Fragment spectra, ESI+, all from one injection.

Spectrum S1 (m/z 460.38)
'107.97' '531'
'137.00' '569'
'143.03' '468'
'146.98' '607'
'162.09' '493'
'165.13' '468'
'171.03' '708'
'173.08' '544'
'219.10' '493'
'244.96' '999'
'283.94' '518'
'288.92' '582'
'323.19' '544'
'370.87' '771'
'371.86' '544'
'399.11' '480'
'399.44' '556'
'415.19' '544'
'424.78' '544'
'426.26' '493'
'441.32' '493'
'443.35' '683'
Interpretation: Best ion formula, uncertain: C29H50NO3+. Elutes at 6.8 min.

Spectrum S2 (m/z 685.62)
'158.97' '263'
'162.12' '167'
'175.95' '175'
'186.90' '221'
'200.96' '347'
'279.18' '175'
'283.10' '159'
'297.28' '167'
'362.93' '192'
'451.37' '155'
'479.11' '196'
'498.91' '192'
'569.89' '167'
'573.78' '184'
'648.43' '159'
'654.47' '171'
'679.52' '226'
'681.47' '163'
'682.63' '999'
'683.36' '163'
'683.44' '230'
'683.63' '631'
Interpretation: Best ion formula, uncertain: C41H82NO6+. The selected precursor is its M+1 isotope peak. Elutes at 10.5 min.

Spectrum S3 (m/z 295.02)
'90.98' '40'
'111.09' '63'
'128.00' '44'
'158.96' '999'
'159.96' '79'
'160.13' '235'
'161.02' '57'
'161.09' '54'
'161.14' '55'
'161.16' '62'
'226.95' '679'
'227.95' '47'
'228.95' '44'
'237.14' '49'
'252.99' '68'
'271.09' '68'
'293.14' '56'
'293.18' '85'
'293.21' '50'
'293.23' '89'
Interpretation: Reads as inorganic or metal-containing ion. Elutes at 11.7 min.

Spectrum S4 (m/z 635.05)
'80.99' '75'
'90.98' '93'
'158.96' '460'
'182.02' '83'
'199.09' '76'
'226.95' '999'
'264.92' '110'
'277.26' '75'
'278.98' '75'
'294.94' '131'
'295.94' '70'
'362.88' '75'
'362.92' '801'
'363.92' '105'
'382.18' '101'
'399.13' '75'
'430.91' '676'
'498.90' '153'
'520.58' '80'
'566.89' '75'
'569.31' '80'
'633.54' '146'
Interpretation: Reads as inorganic or metal-containing ion. Elutes at 12.3 min.

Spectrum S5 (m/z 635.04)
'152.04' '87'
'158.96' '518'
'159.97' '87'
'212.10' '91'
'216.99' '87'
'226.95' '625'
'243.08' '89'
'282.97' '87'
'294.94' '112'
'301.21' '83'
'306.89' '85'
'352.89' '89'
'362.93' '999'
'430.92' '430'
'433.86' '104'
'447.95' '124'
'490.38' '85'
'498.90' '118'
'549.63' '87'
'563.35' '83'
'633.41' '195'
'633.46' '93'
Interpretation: Reads as inorganic or metal-containing ion. Elutes at 10.8 min.

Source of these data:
Organism: Cyanobacteria
Acquired on: maXis
Preparation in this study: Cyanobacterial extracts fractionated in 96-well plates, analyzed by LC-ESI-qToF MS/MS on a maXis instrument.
This injection: method: LC-ESI-qToF MS/MS, maXis
Project: Cyanobacteria
Repository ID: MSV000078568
